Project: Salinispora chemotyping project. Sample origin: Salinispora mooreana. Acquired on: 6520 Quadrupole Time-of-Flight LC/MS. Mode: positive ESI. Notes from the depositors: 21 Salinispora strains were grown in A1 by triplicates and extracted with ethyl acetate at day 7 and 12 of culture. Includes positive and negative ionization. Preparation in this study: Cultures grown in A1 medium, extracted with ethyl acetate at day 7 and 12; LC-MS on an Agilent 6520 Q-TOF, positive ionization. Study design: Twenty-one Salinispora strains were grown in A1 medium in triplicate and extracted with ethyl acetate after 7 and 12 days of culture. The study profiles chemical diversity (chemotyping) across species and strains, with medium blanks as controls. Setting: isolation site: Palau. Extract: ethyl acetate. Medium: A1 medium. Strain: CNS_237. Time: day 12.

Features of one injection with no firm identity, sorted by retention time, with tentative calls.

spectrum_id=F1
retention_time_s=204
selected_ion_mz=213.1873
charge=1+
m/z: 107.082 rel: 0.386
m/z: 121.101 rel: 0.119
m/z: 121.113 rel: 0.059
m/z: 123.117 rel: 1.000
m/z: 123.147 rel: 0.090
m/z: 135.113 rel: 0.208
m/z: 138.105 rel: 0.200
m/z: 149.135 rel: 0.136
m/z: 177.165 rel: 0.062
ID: Ion formula probably C13H25O2+. This scan alone may not settle the call.

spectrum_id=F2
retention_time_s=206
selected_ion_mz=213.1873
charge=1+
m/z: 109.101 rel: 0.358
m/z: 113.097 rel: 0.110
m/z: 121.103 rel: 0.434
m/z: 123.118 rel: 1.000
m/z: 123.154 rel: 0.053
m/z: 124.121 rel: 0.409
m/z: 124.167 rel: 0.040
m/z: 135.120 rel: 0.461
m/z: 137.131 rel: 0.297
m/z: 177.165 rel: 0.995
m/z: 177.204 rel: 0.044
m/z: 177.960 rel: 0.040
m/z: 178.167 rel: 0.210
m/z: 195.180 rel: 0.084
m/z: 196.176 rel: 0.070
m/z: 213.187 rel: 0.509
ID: Neutral losses: 2 H2O to 177.165. Fragments with one fitting formula: 113.097 C7H13O+. No confident formula. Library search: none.

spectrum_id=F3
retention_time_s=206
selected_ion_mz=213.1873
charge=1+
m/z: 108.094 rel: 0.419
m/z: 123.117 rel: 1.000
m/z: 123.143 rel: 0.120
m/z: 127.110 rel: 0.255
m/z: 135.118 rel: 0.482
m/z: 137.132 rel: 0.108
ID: Likely formula C13H24O2 ([M+H]+, ion C13H25O2+). This scan alone may not settle the call.
Annotated peaks: 137.132 C10H17+ loss of C3H8O2 | 135.118 C10H15+ loss of C3H10O2 | 123.117 C9H15+ loss of C4H10O2
Structure candidates for C13H24O2 [M+H]+, most likely first: delta-Tridecalactone, CCCCCCCCC1CCCC(=O)O1 21% | 10-Methyldodecan-4-olide, CCC(C)CCCCCC1CCC(=O)O1 5% | 5-(5-methyloctyl)oxolan-2-one, CCCC(C)CCCCC1CCC(=O)O1 3% | not listed 71%
